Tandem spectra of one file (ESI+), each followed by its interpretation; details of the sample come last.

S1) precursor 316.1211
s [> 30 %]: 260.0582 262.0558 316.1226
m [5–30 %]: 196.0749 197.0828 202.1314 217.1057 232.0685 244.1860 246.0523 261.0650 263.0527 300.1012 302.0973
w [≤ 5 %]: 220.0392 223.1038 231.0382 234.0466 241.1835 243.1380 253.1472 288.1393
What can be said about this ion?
Tentatively Bumetrizole, Cc1cc(-n2nc3ccc(Cl)cc3n2)c(O)c(C(C)(C)C)c1 (C17H18ClN3O, [M+H]+). This scan alone may not settle the call. Estimated probability 0.58. It comes off at 541 s.
Peak assignments: m/z 196.0749 C13H10NO+; m/z 197.0828 C13H11NO+•; m/z 260.0582 C13H11ClN3O+ (C4H8 lost); m/z 261.0650 C13H12ClN3O+•; m/z 300.1012 C17H17ClN2O+•; m/z 316.1226 C17H19ClN3O+ precursor
Possible structures for C17H18ClN3O [M+H]+ (probability): Bumetrizole, Cc1cc(-n2nc3ccc(Cl)cc3n2)c(O)c(C(C)(C)C)c1 0.58; something else 0.42

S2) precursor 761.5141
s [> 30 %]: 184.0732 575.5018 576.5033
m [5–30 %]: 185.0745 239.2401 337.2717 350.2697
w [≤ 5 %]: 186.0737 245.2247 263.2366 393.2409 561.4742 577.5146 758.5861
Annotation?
[M+H]+ of PS 34:2, C40H74NO10P. What was isolated is the M+1 isotope of that ion. Estimated probability 0.91. It comes off at 547 s.

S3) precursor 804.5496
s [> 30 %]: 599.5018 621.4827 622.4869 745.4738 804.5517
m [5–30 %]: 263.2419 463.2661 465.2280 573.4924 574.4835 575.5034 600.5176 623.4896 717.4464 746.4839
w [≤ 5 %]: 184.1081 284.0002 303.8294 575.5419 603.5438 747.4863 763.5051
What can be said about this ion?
A weak lead: PC 36:4, C44H80NO8P, [M+Na]+. Estimated probability 0.53. It comes off at 549 s.
Peak assignments: m/z 574.4835 C36H64NO4+; m/z 575.5034 C37H67O4+; m/z 717.4464 C39H67NaO8P+ (C5H13N lost); m/z 745.4738 C41H71NaO8P+ (C3H9N lost); m/z 746.4839 C41H72NaO8P+•; m/z 804.5517 C44H80NNaO8P+ precursor

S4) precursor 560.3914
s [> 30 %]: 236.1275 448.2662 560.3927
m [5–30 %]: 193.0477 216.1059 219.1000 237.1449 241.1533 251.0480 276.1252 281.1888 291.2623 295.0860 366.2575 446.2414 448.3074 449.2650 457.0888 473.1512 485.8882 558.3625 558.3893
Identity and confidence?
Tentative composition C31H55NNaO6+. This scan alone may not settle the call. It comes off at 550 s.

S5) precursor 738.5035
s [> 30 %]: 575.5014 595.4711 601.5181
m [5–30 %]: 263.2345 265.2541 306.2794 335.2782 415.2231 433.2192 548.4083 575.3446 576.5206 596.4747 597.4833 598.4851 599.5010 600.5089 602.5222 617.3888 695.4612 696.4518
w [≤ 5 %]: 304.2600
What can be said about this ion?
Tentative composition C41H73NO8P+. This scan alone may not settle the call. Estimated probability 0.72. It comes off at 552 s.
Peak assignments: m/z 306.2794 C20H36NO+; m/z 335.2782 C18H39O5+; m/z 415.2231 C21H36O6P+; m/z 548.4083 C29H59NO6P+; m/z 575.5014 C37H67O4+; m/z 598.4851 C38H64NO4+; m/z 599.5010 C39H67O4+; m/z 601.5181 C39H69O4+; m/z 695.4612 C39H68O8P+ (C2H5N lost)

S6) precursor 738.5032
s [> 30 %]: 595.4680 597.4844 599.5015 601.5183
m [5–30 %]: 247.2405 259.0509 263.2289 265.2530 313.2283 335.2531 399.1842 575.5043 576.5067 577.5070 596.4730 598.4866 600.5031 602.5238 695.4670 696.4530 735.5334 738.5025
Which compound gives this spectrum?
Tentative composition C41H73NO8P+. This scan alone may not settle the call. Estimated probability 0.71. It comes off at 553 s.
Peak assignments: m/z 259.0509 C14H12O3P+; m/z 265.2530 C18H33O+; m/z 575.5043 C37H67O4+; m/z 595.4680 C32H68O7P+; m/z 599.5015 C39H67O4+; m/z 601.5183 C39H69O4+; m/z 695.4670 C39H68O8P+ (C2H5N lost); m/z 738.5025 C41H73NO8P+ precursor

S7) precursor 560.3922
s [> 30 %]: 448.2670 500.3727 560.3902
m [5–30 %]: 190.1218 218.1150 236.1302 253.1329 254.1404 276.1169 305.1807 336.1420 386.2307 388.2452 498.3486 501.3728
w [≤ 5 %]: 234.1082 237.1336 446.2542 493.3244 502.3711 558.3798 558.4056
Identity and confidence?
Tentative composition C31H55NNaO6+. This scan alone may not settle the call. Estimated probability 0.79. It comes off at 555 s.
Peak assignments: m/z 190.1218 C12H16NO+; m/z 218.1150 C11H17NNaO2+; m/z 336.1420 C15H23NNaO6+; m/z 386.2307 C21H33NNaO4+; m/z 388.2452 C21H35NNaO4+; m/z 448.2670 C23H39NNaO6+; m/z 560.3902 C31H55NNaO6+ precursor

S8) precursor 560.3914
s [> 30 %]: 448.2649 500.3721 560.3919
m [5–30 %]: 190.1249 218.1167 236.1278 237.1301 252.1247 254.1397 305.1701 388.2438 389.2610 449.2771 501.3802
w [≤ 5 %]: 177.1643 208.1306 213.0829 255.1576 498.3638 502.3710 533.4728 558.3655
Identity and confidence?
Likely formula C31H55NO6 ([M+Na]+, ion C31H55NNaO6+). Estimated probability 0.79. It comes off at 555 s.
Peak assignments: m/z 177.1643 C13H21+; m/z 208.1306 C10H19NNaO2+; m/z 218.1167 C13H16NO2+; m/z 236.1278 C13H18NO3+; m/z 254.1397 C13H20NO4+; m/z 255.1576 C12H24NaO4+; m/z 388.2438 C21H35NNaO4+; m/z 448.2649 C23H39NNaO6+; m/z 560.3919 C31H55NNaO6+ precursor

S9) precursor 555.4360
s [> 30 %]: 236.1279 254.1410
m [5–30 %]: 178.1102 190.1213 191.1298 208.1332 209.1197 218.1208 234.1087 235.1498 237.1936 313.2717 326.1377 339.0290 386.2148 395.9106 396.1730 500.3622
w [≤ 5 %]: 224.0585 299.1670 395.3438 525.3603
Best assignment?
Likely formula C31H55NO6 ([M+NH4]+, ion C31H59N2O6+). This ion alone may not settle the call. Estimated probability 0.78. It comes off at 556 s.
Peak assignments: m/z 191.1298 C12H17NO+•; m/z 208.1332 C12H18NO2+; m/z 236.1279 C13H18NO3+; m/z 254.1410 C16H18N2O+•

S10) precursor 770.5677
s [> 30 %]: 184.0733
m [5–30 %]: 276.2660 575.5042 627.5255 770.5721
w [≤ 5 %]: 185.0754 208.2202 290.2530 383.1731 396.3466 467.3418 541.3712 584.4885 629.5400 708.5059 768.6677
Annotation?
Tentative composition C43H81NO8P+. Estimated probability 0.88. It comes off at 560 s.
Peak assignments: m/z 184.0733 C5H15NO4P+; m/z 575.5042 C37H67O4+; m/z 770.5721 C43H81NO8P+ precursor

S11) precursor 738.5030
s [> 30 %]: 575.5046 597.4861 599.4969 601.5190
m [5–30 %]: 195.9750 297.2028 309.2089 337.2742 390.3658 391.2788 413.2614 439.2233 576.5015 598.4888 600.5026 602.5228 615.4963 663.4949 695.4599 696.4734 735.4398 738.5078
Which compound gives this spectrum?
Tentative composition C39H74NNaO8P+. Likely class: Glycerophospholipids. Estimated probability 0.63. It comes off at 561 s.
Peak assignments: m/z 297.2028 C15H30NaO4+; m/z 337.2742 C21H37O3+; m/z 439.2233 C21H37NaO6P+; m/z 575.5046 C37H67O4+; m/z 615.4963 C37H68NaO5+; m/z 695.4599 C37H69NaO8P+ (C2H5N lost); m/z 738.5078 C39H74NNaO8P+ precursor

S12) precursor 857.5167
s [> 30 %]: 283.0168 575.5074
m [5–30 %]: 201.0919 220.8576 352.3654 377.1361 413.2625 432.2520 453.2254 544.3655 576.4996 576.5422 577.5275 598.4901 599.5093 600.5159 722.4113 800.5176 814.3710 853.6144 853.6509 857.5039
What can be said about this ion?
Tentative composition C43H79NaO13P+. This scan alone may not settle the call. It comes off at 564 s.

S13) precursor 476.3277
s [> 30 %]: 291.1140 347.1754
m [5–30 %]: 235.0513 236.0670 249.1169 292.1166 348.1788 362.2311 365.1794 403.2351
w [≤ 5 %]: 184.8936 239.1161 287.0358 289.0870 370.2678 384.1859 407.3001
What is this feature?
Tentative composition C30H42N3O2+. This scan alone may not settle the call. Estimated probability 0.84. It comes off at 566 s.
Peak assignments: m/z 291.1140 C18H15N2O2+; m/z 347.1754 C22H23N2O2+
Possible structures for C30H38N2O2 [M+NH4]+ (probability): Elacestrant, CCNCCc1ccc(CN(CC)c2cc(OC)ccc2C2CCc3cc(O)ccc3C2)cc1 0.30; something else 0.70

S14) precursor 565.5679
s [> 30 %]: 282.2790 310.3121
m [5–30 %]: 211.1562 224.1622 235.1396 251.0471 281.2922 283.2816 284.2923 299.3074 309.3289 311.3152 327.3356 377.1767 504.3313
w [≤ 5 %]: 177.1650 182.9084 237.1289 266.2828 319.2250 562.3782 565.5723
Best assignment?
Ion formula C36H73N2O2+; adduct and structure open. This scan alone may not settle the call. It comes off at 567 s.

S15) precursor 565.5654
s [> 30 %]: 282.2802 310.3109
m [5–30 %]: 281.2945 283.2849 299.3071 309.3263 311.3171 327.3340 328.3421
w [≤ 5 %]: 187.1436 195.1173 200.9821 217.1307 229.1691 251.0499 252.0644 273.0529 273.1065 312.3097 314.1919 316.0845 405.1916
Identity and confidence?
Likely N-[2-(hexadecanoylamino)ethyl]octadecanamide, CCCCCCCCCCCCCCCCCC(=O)NCCNC(=O)CCCCCCCCCCCCCCC or a close isomer (C36H72N2O2, [M+H]+). Estimated probability 0.71. It comes off at 568 s.
Peak assignments: m/z 281.2945 C18H37N2+; m/z 282.2802 C18H36NO+; m/z 309.3263 C20H41N2+; m/z 310.3109 C20H40NO+
Possible structures for C36H72N2O2 [M+H]+ (probability): N-[2-(hexadecanoylamino)ethyl]octadecanamide, CCCCCCCCCCCCCCCCCC(=O)NCCNC(=O)CCCCCCCCCCCCCCC 0.71; something else 0.29

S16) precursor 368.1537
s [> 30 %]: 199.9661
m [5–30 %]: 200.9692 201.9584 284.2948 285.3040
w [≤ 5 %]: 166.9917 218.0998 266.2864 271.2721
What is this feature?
Tentative composition C19H30NS3+. Some main peaks are unassigned, so the spectrum may be mixed. It comes off at 572 s.

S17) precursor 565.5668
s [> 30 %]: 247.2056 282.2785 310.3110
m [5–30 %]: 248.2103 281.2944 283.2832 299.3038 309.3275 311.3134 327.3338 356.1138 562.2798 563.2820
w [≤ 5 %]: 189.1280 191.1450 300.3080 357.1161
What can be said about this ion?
Tentative composition C36H73N2O2+. Estimated probability 0.82. It comes off at 573 s.
Peak assignments: m/z 247.2056 C17H27O+; m/z 281.2944 C18H37N2+; m/z 282.2785 C18H36NO+; m/z 309.3275 C20H41N2+; m/z 310.3110 C20H40NO+
Possible structures for C36H72N2O2 [M+H]+ (probability): N-[2-(hexadecanoylamino)ethyl]octadecanamide, CCCCCCCCCCCCCCCCCC(=O)NCCNC(=O)CCCCCCCCCCCCCCC 0.18; N-[4-(hexadecanoylamino)butyl]hexadecanamide, CCCCCCCCCCCCCCCC(=O)NCCCCNC(=O)CCCCCCCCCCCCCCC 0.12; something else 0.70

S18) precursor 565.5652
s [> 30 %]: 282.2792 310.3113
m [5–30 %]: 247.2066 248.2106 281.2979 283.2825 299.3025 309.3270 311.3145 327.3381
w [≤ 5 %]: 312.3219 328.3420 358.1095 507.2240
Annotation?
Likely N-[2-(hexadecanoylamino)ethyl]octadecanamide, CCCCCCCCCCCCCCCCCC(=O)NCCNC(=O)CCCCCCCCCCCCCCC or a close isomer (C36H72N2O2, [M+H]+). Likely class: Fatty Acyls. This scan alone may not settle the call. Estimated probability 0.74. It comes off at 574 s.
Peak assignments: m/z 247.2066 C17H27O+; m/z 282.2792 C18H36NO+; m/z 309.3270 C20H41N2+; m/z 310.3113 C20H40NO+; m/z 327.3381 C20H43N2O+
Possible structures for C36H72N2O2 [M+H]+ (probability): N-[2-(hexadecanoylamino)ethyl]octadecanamide, CCCCCCCCCCCCCCCCCC(=O)NCCNC(=O)CCCCCCCCCCCCCCC 0.74; something else 0.26

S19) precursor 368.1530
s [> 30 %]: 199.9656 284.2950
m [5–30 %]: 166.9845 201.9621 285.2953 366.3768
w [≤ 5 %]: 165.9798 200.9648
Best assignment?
Tentative composition C19H30NS3+. Some main peaks are unassigned, so the spectrum may be mixed. It comes off at 575 s.

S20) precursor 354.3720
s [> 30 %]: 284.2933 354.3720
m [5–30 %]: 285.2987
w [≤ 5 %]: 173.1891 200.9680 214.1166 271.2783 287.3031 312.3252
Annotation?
Likely formula C23H47NO ([M+H]+, ion C23H48NO+). Estimated probability 0.79. It comes off at 576 s.
Peak assignments: m/z 173.1891 C11H25O+; m/z 284.2933 C18H38NO+ (C5H10 lost); m/z 312.3252 C20H42NO+ (C3H6 lost); m/z 354.3720 C23H48NO+ precursor
Possible structures for C23H47NO [M+H]+ (probability): amylamine-C18:0, CCCCCCCCCCCCCCCCCC(=O)NCCCCC 0.14; N-pentan-3-yloctadecanamide, CCCCCCCCCCCCCCCCCC(=O)NC(CC)CC 0.07; N-(3-methylbutyl)octadecanamide, CCCCCCCCCCCCCCCCCC(=O)NCCC(C)C 0.03; something else 0.76

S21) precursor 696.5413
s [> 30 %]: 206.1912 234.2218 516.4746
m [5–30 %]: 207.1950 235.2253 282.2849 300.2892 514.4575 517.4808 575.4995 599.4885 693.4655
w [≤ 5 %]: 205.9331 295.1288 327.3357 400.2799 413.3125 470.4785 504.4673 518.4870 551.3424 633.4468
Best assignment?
Likely formula C40H73NO8 ([M+H]+, ion C40H74NO8+). This scan alone may not settle the call. Estimated probability 0.89. It comes off at 577 s.
Peak assignments: m/z 234.2218 C16H28N+; m/z 300.2892 C18H38NO2+; m/z 599.4885 C35H67O7+ (C5H7NO lost)

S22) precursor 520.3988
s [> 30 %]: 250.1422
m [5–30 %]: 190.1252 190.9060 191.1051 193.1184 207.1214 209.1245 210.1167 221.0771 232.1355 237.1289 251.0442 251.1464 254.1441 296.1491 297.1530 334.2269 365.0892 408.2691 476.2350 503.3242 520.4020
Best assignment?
Tentative composition C31H54NO5+. It comes off at 578 s.

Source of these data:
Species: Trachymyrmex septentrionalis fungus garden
Instrument: maXis
This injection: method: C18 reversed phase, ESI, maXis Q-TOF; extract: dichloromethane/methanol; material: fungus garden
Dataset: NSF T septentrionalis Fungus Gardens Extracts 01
